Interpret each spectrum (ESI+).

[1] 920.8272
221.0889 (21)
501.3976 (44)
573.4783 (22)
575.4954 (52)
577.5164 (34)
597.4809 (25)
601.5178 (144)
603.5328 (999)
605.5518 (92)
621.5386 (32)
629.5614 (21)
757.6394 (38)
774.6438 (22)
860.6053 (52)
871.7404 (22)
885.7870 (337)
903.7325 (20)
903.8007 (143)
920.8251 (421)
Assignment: Tentative composition C57H110NO7+. Observed at 577 s.
Annotated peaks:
  603.5328: C39H71O4+
  605.5518: C39H73O4+
  885.7870: C57H105O6+ (H2O + NH3 lost)
  903.8007: C57H107O7+ (NH3 lost)
  920.8251: C57H110NO7+ precursor

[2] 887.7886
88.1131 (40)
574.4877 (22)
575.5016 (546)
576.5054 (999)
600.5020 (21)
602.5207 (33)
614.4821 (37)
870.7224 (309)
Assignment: The ion is C56H104NO6+. The selected precursor is its M+1 isotope peak. Observed at 581 s.

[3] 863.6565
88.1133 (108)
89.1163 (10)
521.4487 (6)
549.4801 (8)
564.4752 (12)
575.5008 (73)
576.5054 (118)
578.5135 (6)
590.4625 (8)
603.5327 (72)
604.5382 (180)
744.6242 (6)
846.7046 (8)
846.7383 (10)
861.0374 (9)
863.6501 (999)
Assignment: Tentative composition C53H92KO6+. Observed at 587 s.
Annotated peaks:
  549.4801: C37H66K+
  575.5008: C37H67O4+
  576.5054: C39H69K+•
  603.5327: C39H71O4+
  604.5382: C41H73K+•
  863.6501: C53H92KO6+ precursor

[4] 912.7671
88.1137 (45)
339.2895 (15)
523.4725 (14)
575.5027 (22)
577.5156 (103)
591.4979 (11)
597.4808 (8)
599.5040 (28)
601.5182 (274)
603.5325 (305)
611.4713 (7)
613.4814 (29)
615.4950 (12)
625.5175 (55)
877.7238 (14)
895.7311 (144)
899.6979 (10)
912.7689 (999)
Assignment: Tentative composition C57H102NO7+. Observed at 590 s.
Annotated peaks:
  339.2895: C21H39O3+
  523.4725: C33H63O4+
  575.5027: C37H67O4+
  599.5040: C39H67O4+
  601.5182: C39H69O4+
  603.5325: C39H71O4+
  613.4814: C39H65O5+
  625.5175: C41H69O4+
  877.7238: C57H97O6+ (H2O + NH3 lost)
  912.7689: C57H102NO7+ precursor

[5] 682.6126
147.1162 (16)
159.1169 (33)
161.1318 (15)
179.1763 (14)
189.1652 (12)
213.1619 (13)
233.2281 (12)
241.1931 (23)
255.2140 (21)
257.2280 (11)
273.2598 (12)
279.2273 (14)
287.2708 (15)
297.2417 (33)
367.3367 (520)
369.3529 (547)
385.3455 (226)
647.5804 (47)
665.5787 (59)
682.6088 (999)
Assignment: Ranked ion formulas (unconfirmed): C45H80NO3+ 0.88. The first would be C45H76O3 as [M+NH4]+. Assuming C45H80NO3+: fragments: 647.5804 C45H75O2+, 385.3455 C27H45O+, 369.3529 C27H45+, 367.3367 C27H43+, 297.2417 C18H33O3+, 159.1169 C12H15+. Observed at 591 s.

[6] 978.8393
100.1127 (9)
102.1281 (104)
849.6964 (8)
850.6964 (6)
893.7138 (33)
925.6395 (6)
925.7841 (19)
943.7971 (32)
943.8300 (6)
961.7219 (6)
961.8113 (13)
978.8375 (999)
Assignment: Neutral losses: NH3 to 961.8113. Small ions: 102.1281 C6H16N+, 100.1127 C6H14N+. Observed at 595 s.

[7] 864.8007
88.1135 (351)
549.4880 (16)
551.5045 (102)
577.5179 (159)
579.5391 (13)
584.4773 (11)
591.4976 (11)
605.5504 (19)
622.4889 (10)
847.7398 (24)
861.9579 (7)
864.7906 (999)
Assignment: Tentative composition C54H106NO6+. This scan alone may not settle the call. Observed at 604 s.

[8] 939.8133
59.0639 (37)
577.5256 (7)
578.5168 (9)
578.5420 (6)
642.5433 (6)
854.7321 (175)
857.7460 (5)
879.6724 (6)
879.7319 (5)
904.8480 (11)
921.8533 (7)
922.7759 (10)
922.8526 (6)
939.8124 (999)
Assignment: Tentative composition C60H108NO6+. Observed at 618 s.

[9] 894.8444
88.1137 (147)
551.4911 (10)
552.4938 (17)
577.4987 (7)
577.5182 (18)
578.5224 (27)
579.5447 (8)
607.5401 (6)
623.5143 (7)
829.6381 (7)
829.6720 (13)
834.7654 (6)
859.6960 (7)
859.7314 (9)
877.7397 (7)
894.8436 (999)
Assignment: Tentative composition C56H112NO6+. This scan alone may not settle the call. Observed at 632 s.

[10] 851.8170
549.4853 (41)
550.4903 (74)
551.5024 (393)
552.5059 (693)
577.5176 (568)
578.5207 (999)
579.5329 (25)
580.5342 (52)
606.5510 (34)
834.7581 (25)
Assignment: Tentative composition C53H107N2O5+. This ion alone may not settle the call. Observed at 635 s.

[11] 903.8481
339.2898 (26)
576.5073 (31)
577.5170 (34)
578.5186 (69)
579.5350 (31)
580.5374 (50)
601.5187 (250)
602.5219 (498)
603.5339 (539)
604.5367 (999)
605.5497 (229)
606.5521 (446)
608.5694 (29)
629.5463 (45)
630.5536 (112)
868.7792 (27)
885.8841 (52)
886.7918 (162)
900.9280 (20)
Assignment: Tentative composition C57H111N2O5+. This ion alone may not settle the call. Observed at 640 s.

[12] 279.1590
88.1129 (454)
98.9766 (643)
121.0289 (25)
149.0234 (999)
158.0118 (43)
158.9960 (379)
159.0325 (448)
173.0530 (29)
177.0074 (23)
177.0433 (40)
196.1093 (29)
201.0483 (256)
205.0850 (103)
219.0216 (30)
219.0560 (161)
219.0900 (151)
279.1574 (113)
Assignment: Probably not a sample metabolite as such: calcium adduct ion, CaC10H27N2O4+. Estimated probability 0.73. Observed at 662 s.

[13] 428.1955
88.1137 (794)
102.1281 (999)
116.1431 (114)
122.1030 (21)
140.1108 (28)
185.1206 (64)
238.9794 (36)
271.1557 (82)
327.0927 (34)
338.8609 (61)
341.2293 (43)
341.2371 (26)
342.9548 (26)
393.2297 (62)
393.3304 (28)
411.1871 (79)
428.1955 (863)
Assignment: Small ions: 116.1431 C7H18N+, 102.1281 C6H16N+. Observed at 683 s.

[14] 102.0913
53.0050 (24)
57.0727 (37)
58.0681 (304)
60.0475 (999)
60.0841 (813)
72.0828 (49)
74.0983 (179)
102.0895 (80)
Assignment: Tentative composition C5H12NO+. Much of the strong signal is not assigned to this ion. Observed at 688 s.

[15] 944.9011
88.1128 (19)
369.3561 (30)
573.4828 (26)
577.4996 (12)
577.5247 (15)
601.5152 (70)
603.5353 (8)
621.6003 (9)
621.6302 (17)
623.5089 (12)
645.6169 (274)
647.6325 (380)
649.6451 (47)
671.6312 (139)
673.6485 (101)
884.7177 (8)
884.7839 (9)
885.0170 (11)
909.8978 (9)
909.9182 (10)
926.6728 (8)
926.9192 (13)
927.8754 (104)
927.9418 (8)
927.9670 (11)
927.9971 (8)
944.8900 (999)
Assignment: Tentative composition C61H118NO5+. Observed at 692 s.
Annotated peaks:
  645.6169: C43H81O3+
  647.6325: C43H83O3+
  671.6312: C45H83O3+
  673.6485: C45H85O3+
  927.8754: C61H115O5+ (NH3 lost)

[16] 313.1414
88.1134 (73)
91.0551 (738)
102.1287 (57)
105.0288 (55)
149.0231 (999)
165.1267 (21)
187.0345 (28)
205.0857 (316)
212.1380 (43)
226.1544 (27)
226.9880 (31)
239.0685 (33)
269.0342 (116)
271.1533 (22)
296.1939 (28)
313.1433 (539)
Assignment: Small ions: 102.1287 C6H16N+, 91.0551 C7H7+. Observed at 696 s.

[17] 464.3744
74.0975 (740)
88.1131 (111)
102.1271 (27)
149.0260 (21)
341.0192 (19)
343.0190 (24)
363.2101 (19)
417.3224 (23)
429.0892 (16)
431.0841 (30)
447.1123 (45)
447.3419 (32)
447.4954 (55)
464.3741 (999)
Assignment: Tentative composition C28H50NO4+. This scan alone may not settle the call. Observed at 697 s.

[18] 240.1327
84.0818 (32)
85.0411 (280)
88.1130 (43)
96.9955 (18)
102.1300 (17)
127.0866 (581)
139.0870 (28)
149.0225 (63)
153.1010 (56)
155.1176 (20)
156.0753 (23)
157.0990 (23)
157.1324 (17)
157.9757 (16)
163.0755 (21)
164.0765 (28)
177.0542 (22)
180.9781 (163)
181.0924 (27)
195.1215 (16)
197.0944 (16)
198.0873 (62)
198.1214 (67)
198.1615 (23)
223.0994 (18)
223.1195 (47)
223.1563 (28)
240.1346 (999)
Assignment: Neutral losses: C2H2O to 198.1214, C3H6 to 198.0873. Small ions: 88.1130 C5H14N+, 84.0818 C5H10N+. Observed at 699 s.

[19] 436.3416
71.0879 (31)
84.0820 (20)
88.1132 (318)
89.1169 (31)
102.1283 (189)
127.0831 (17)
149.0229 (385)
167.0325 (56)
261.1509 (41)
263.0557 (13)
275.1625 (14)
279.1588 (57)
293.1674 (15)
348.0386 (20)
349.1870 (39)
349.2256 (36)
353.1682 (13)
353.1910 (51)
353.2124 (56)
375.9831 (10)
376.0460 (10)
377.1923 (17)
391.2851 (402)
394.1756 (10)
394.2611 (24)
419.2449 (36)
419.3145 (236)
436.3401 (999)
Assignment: The ion is C26H46NO4+. Class: Benzene and substituted derivatives. This scan alone may not settle the call. Estimated probability 0.97. Observed at 736 s.
Annotated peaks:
  149.0229: C8H5O3+
  279.1588: C16H23O4+ (C10H23N lost)
  391.2851: C24H39O4+ (C2H7N lost)
  419.3145: C26H43O4+ (NH3 lost)
  436.3401: C26H46NO4+ precursor

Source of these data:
Run type: pooled QC
Method: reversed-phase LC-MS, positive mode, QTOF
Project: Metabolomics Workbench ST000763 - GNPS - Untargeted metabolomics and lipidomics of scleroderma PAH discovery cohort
